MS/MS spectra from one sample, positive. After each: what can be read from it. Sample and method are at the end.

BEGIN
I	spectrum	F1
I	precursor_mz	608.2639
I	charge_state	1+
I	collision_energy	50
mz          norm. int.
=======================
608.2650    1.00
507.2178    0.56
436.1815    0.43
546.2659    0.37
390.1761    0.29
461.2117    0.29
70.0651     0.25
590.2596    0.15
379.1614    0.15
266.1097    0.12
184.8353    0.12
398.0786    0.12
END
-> Likely formula C24H39N7O10 ([M+Na]+, ion C24H39N7NaO10+). Retention time: 631 s.
Assigned peaks: 70.0651 C4H8N+; 266.1097 C7H16N5O6+; 398.0786 C11H15N6NaO9+•; 436.1815 C19H26N5O7+; 507.2178 C20H32N6NaO8+; 608.2650 C24H39N7NaO10+ precursor

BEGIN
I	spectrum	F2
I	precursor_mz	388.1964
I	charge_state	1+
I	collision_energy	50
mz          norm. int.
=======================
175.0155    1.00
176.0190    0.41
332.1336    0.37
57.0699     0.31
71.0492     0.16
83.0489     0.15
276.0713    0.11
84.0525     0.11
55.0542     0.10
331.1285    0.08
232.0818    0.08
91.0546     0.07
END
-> Neutral losses: C4H8 to 332.1336. Low-mass fragments fit 91.0546 C7H7+, 83.0489 C5H7O+, 71.0492 C4H7O+, 57.0699 C4H9+, 55.0542 C4H7+. Formula: undetermined. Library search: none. Retention time: 47 s.

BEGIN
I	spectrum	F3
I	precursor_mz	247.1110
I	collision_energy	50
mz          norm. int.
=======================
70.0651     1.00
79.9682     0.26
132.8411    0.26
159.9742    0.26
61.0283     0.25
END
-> Low-mass fragments fit 70.0651 C4H8N+, 61.0283 C2H5O2+. Tentative formulas, best first: C10H19N2O3S+ (score 0.10, explains 50%). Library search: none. Retention time: 18 s.

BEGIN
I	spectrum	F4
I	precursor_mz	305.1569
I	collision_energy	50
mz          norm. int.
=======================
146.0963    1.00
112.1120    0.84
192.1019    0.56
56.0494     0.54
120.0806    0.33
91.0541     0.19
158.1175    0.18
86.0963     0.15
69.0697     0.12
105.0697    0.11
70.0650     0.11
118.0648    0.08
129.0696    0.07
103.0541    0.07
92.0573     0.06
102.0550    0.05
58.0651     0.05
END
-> Low-mass fragments fit 158.1175 C8H16NO2+, 146.0963 C10H12N+, 129.0696 C10H9+, 120.0806 C8H10N+, 118.0648 C8H8N+, 112.1120 C7H14N+, 105.0697 C8H9+, 103.0541 C8H7+, 91.0541 C7H7+, 86.0963 C5H12N+, 70.0650 C4H8N+, 69.0697 C5H9+, 56.0494 C3H6N+. Formula: undetermined. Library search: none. The spectrum may be mixed. Retention time: 93 s.

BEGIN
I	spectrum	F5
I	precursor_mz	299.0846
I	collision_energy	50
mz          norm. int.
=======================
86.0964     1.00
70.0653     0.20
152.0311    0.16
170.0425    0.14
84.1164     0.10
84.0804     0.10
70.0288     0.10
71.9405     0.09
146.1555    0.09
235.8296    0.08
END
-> Likely formula C10H16N2O7 ([M+Na]+, ion C10H16N2NaO7+). Retention time: 747 s.
Assigned peaks: 70.0288 C3H4NO+; 70.0653 C4H8N+; 84.0804 C5H10N+; 86.0964 C5H12N+; 152.0311 C5H7NNaO3+; 170.0425 C5H9NNaO4+
Possible structures for C10H16N2O7 [M+Na]+ (probability): .gamma.-Glutamyl-L-glutamic Acid, NC(CCC(=O)NC(CCC(=O)O)C(=O)O)C(=O)O (0.24); Glu-glu, NC(CCC(=O)O)C(=O)NC(CCC(=O)O)C(=O)O (0.04); something else (0.72)

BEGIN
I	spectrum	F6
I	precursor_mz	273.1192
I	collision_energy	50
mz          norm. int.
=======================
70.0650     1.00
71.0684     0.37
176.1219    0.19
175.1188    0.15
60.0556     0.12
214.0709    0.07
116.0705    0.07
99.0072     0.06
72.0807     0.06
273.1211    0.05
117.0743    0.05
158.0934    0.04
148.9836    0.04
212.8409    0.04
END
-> Low-mass fragments fit 116.0705 C5H10NO2+, 99.0072 C4H3O3+, 72.0807 C4H10N+, 70.0650 C4H8N+. Formula: undetermined. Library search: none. The spectrum may be mixed. Retention time: 756 s.

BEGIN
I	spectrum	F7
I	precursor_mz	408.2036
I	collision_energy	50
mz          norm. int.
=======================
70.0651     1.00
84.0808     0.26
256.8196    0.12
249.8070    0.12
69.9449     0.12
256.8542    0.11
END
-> Low-mass fragments fit 84.0808 C5H10N+, 70.0651 C4H8N+. Formula: undetermined. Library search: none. Retention time: 890 s.

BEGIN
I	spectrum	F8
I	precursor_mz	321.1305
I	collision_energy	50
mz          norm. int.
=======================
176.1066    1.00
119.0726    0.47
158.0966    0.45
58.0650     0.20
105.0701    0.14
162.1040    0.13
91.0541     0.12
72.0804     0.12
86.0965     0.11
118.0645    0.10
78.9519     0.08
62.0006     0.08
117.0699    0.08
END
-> Low-mass fragments fit 158.0966 C11H12N+, 117.0699 C9H9+, 105.0701 C8H9+, 91.0541 C7H7+, 86.0965 C5H12N+, 72.0804 C4H10N+, 58.0650 C3H8N+. Formula: undetermined. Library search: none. Retention time: 92 s.

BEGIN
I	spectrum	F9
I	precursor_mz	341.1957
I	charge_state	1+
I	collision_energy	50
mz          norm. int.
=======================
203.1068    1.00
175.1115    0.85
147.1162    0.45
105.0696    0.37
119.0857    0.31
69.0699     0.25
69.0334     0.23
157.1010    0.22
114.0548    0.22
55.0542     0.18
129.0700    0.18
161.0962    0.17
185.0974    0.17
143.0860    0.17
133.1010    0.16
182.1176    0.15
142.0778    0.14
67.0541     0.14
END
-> Low-mass fragments fit 147.1162 C11H15+, 133.1010 C10H13+, 129.0700 C10H9+, 119.0857 C9H11+, 114.0548 C5H8NO2+, 105.0696 C8H9+, 69.0699 C5H9+, 69.0334 C4H5O+, 67.0541 C5H7+, 55.0542 C4H7+. Formula: undetermined. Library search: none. Retention time: 46 s.

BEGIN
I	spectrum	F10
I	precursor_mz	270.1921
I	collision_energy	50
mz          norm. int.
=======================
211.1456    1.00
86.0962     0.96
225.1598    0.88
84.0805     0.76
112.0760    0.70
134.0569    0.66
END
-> Best ion formula, uncertain: C12H24N5O2+. The call may need more than this one scan. The spectrum may be mixed. Retention time: 1092 s.

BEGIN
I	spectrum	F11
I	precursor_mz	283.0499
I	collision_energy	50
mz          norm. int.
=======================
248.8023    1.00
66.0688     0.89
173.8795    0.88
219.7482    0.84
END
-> Reads as inorganic or metal-containing ion. Retention time: 485 s.

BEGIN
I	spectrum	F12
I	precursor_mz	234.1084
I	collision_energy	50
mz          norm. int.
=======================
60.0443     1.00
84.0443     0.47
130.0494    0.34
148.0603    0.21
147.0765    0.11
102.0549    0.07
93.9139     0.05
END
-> Low-mass fragments fit 148.0603 C5H10NO4+, 147.0765 C5H11N2O3+, 130.0494 C5H8NO3+, 102.0549 C4H8NO2+, 84.0443 C4H6NO+, 60.0443 C2H6NO+. Formula: undetermined. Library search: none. Retention time: 738 s.

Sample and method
Species: Escherichia coli
Acquired on: Thermo Orbitrap Exploris 240
Sample metadata: strain: clinical isolate; dose: 4x MIC; material: culture supernatant; time: 2 h
Data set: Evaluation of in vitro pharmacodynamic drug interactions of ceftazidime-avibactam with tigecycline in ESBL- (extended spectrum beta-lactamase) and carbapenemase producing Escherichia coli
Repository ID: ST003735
